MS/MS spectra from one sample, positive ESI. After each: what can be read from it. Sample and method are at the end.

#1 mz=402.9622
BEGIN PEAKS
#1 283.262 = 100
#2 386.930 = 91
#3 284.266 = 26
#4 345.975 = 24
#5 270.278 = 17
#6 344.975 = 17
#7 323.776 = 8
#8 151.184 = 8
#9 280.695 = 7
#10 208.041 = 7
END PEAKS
Reads as inorganic or metal-containing ion. This scan alone may not settle the call. It comes off at 2.0 min.

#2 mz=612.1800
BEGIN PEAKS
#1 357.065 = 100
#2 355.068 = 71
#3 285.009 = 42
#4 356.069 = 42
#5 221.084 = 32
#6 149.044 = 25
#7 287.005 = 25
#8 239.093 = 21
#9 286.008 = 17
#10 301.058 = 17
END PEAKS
Reads as siloxane background ion. This scan alone may not settle the call. It comes off at 4.1 min.

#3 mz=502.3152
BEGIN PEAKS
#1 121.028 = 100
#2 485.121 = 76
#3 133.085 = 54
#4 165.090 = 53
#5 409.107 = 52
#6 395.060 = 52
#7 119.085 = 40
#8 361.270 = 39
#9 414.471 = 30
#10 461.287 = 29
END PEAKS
Low-mass fragments fit 133.085 C6H13O3+, 119.085 C9H11+. It comes off at 3.5 min.

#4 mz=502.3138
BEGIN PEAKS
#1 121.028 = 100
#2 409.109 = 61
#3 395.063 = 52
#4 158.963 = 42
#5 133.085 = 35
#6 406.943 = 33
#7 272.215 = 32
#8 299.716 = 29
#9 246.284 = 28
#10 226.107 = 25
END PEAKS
Best ion formula, uncertain: C29H44NO6+. This scan alone may not settle the call. It comes off at 4.5 min.

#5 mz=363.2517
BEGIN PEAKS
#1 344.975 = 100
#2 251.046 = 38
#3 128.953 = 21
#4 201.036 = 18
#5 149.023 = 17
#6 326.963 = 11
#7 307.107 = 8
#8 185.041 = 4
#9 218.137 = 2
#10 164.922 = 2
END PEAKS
Best ion formula, uncertain: C22H35O4+. Some main peaks are unassigned, so the spectrum may be mixed. It comes off at 3.9 min.

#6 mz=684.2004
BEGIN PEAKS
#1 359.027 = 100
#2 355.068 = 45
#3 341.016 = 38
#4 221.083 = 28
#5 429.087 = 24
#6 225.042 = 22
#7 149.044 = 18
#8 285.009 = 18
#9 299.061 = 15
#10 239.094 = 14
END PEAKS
Reads as siloxane background ion. It comes off at 3.9 min.

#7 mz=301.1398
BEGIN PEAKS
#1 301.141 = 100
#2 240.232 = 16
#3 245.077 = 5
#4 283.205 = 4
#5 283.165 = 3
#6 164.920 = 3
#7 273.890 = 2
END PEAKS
Best ion formula, uncertain: C16H22NaO4+. It comes off at 2.1 min.

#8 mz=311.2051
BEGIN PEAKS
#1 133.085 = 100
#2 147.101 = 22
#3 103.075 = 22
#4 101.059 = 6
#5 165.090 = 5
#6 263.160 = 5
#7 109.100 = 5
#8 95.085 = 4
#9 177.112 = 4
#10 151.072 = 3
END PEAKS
C14H31O7+; most likely C14H30O7 as [M+H]+. No structure assigned. It comes off at 4.4 min.
Annotated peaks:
95.085 C7H11+
101.059 C5H9O2+
103.075 C5H11O2+
109.100 C8H13+
133.085 C6H13O3+
147.101 C7H15O3+
165.090 C10H13O2+
Possible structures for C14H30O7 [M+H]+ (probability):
COCCOCCOCCOCCOCCOCCOC 24%
OCCCOCCOCCOCCOCCOCCCO 6%
CC(O)COC(C)COCCOCCOCCOCCO (in silico) 3%
CC(O)COCCOCCOCCOCCOCC(C)O (in silico) 3%
other 64%

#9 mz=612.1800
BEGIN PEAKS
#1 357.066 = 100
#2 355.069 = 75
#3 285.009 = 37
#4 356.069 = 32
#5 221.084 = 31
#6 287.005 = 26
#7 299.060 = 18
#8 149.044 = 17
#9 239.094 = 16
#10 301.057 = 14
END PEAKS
Reads as siloxane background ion. This scan alone may not settle the call. It comes off at 1.9 min.

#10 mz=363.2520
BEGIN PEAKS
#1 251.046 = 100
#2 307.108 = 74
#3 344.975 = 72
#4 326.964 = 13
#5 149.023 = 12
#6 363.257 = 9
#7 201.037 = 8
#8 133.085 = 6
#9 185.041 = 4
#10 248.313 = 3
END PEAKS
Best ion formula, uncertain: C22H35O4+. Some main peaks are unassigned, so the spectrum may be mixed. It comes off at 1.3 min.

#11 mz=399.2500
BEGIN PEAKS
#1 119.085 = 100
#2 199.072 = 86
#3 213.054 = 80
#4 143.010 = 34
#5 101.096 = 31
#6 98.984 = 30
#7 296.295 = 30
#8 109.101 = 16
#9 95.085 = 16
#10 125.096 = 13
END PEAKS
Tentatively Tri(butoxyethyl)phosphate, CCCCOCCOP(=O)(OCCOCCCC)OCCOCCCC (C18H39O7P, [M+H]+). Likely class: Organic phosphoric acids and derivatives. It comes off at 0.8 min.
Annotated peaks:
95.085 C7H11+
98.984 H4O4P+
101.096 C6H13O+
109.101 C8H13+
119.085 C9H11+
125.096 C8H13O+
143.010 C2H8O5P+
199.072 C6H16O5P+
Possible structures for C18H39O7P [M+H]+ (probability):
Tri(butoxyethyl)phosphate, CCCCOCCOP(=O)(OCCOCCCC)OCCOCCCC 60%
tris[1-(2-methylpropoxy)ethyl] phosphate, CC(C)COC(C)OP(=O)(OC(C)OCC(C)C)OC(C)OCC(C)C 5%
tris[2-(2-methylpropoxy)ethyl] phosphate, CC(C)COCCOP(=O)(OCCOCC(C)C)OCCOCC(C)C 3%
other 32%

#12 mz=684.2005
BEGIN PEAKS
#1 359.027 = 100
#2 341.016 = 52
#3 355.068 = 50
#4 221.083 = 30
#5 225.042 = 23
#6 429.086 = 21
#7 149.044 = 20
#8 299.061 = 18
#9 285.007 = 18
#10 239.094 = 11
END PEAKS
Reads as siloxane background ion. It comes off at 0.8 min.

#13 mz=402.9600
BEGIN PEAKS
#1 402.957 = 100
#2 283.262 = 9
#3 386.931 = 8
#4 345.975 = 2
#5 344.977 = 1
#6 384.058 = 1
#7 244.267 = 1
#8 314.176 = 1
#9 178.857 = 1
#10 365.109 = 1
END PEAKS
Reads as inorganic or metal-containing ion. It comes off at 3.0 min.

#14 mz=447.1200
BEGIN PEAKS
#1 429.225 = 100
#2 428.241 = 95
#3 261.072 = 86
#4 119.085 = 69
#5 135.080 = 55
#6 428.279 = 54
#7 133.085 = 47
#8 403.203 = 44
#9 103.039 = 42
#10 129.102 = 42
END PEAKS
Low-mass fragments fit 135.080 C9H11O+, 129.102 C6H13N2O+, 119.085 C9H11+, 103.039 C4H7O3+. It comes off at 0.5 min.

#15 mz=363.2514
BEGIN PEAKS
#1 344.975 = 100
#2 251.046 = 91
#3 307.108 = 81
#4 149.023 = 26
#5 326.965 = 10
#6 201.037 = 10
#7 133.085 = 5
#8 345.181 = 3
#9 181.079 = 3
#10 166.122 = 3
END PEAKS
Best ion formula, uncertain: C22H35O4+. Some main peaks are unassigned, so the spectrum may be mixed. It comes off at 2.4 min.

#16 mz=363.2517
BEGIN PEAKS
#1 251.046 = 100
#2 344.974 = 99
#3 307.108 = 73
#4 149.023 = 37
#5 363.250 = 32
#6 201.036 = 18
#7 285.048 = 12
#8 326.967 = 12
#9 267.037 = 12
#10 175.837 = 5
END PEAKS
Best ion formula, uncertain: C22H35O4+. Some main peaks are unassigned, so the spectrum may be mixed. It comes off at 0.3 min.

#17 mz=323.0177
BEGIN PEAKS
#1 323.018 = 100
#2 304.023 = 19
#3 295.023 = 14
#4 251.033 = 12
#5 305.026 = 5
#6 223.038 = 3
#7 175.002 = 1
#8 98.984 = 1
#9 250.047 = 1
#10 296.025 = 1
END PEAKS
C9H13N2O7P2+; most likely C9H12N2O7P2 as [M+H]+. No structure assigned. This scan alone may not settle the call. It comes off at 2.8 min.
Annotated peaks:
98.984 H4O4P+
223.038 C6H13N2O3P2+ (loss of C3O4)
251.033 C7H13N2O4P2+ (loss of C2O3)
295.023 C8H13N2O6P2+ (loss of CO)
323.018 C9H13N2O7P2+ precursor
Possible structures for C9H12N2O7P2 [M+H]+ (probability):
Minodronic acid, O=P(O)(O)C(O)(Cc1cnc2ccccn12)P(=O)(O)O 37%
other 63%

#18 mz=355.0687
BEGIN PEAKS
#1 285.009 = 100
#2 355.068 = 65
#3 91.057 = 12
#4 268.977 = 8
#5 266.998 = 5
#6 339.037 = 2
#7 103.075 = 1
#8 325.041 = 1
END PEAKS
Reads as siloxane background ion. It comes off at 1.1 min.

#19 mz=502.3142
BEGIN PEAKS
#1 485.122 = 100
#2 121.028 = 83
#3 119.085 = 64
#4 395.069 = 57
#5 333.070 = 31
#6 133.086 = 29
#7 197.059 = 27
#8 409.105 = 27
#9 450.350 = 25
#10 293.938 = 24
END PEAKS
Best ion formula, uncertain: C29H44NO6+. This scan alone may not settle the call. Some main peaks are unassigned, so the spectrum may be mixed. It comes off at 0.4 min.

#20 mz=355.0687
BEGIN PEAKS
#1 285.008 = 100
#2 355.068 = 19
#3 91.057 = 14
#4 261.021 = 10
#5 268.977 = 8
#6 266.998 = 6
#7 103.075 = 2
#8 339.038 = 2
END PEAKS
Reads as siloxane background ion. It comes off at 4.2 min.

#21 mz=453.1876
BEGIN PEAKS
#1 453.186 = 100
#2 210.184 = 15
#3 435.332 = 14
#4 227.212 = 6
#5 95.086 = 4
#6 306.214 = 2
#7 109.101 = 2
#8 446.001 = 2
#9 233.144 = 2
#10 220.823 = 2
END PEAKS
Low-mass fragments fit 109.101 C8H13+, 95.086 C7H11+. It comes off at 3.1 min.

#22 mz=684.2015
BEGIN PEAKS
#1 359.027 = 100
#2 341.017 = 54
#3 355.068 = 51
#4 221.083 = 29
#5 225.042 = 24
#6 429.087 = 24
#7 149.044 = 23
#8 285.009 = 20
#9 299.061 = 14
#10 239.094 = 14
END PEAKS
Reads as siloxane background ion. It comes off at 2.9 min.

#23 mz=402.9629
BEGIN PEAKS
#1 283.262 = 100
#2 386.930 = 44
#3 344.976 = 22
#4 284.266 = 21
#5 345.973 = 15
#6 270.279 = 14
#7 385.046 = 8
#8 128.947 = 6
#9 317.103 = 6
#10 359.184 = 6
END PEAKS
Reads as inorganic or metal-containing ion. This scan alone may not settle the call. It comes off at 0.9 min.

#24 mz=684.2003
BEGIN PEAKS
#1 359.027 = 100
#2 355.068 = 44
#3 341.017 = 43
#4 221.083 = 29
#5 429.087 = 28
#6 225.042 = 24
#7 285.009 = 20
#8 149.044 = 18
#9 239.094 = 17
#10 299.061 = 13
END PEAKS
Reads as siloxane background ion. It comes off at 1.8 min.

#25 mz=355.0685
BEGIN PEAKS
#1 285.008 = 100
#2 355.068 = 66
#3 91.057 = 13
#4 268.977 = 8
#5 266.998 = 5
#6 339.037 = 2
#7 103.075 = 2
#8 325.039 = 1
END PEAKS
Reads as siloxane background ion. It comes off at 2.1 min.

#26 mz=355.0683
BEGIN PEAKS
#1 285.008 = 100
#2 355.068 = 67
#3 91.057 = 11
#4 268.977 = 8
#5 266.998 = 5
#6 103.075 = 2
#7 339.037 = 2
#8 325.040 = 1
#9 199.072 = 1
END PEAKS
Reads as siloxane background ion. It comes off at 3.2 min.

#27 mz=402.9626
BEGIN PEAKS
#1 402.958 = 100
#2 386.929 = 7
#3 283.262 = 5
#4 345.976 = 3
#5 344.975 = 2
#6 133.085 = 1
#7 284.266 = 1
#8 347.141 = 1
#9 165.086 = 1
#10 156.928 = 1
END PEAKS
Reads as inorganic or metal-containing ion. It comes off at 4.3 min.

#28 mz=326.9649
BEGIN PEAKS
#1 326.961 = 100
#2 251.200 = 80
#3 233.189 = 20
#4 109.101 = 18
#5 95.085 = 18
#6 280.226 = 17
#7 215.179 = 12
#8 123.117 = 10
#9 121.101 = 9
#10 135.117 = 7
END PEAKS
Low-mass fragments fit 123.117 C9H15+, 121.101 C9H13+, 109.101 C8H13+, 95.085 C7H11+. It comes off at 0.5 min.

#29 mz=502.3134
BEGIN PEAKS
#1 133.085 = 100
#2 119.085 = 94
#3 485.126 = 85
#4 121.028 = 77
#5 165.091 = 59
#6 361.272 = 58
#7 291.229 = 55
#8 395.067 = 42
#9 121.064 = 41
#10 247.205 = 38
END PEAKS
Best ion formula, uncertain: C29H44NO6+. It comes off at 2.4 min.

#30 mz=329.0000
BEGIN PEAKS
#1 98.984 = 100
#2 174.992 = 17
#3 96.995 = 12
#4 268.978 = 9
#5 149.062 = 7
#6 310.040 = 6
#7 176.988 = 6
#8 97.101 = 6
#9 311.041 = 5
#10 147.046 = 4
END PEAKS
Tentatively sultiame, NS(=O)(=O)c1ccc(N2CCCCS2(=O)=O)cc1 or a related isomer (C10H14N2O4S2, [M+K]+). It comes off at 1.6 min.
Annotated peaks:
96.995 CH5O3S+
97.101 C7H13+
98.984 C2H4KO2+
147.046 C6H11O2S+
149.062 C6H13O2S+
176.988 C6H6KN2S+
Possible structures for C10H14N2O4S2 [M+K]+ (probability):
sultiame, NS(=O)(=O)c1ccc(N2CCCCS2(=O)=O)cc1 43%
other 57%

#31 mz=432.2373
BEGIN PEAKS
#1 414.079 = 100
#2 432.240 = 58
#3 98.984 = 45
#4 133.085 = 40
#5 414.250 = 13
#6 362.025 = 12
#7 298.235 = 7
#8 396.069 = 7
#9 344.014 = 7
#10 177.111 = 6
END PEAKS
Low-mass fragments fit 133.085 C6H13O3+. It comes off at 0.6 min.

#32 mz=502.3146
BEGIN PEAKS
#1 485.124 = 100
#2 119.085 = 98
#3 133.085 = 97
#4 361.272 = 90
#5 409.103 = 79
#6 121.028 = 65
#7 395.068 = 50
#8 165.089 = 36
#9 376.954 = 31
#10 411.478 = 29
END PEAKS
Best ion formula, uncertain: C29H44NO6+. This scan alone may not settle the call. It comes off at 1.4 min.

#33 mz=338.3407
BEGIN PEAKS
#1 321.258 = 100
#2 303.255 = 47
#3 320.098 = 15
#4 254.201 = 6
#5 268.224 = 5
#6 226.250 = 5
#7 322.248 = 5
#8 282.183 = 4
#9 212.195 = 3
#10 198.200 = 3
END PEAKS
The ion is C22H44NO+. This scan alone may not settle the call. Some main peaks are unassigned, so the spectrum may be mixed. It comes off at 0.9 min.

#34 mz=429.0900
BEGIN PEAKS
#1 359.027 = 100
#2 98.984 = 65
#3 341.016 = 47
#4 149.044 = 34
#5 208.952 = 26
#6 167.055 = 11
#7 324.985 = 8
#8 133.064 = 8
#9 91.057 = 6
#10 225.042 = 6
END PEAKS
Reads as siloxane background ion. It comes off at 1.1 min.

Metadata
Sample origin: Homo sapiens
MS platform: LTQ Orbitrap Velos
Preparation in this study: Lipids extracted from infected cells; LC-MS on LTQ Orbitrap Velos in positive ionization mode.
Strain: 2B4
Material: cells
Time: 24 h post-infection
Dose: MOI 5
Treatment: mock infection
Method: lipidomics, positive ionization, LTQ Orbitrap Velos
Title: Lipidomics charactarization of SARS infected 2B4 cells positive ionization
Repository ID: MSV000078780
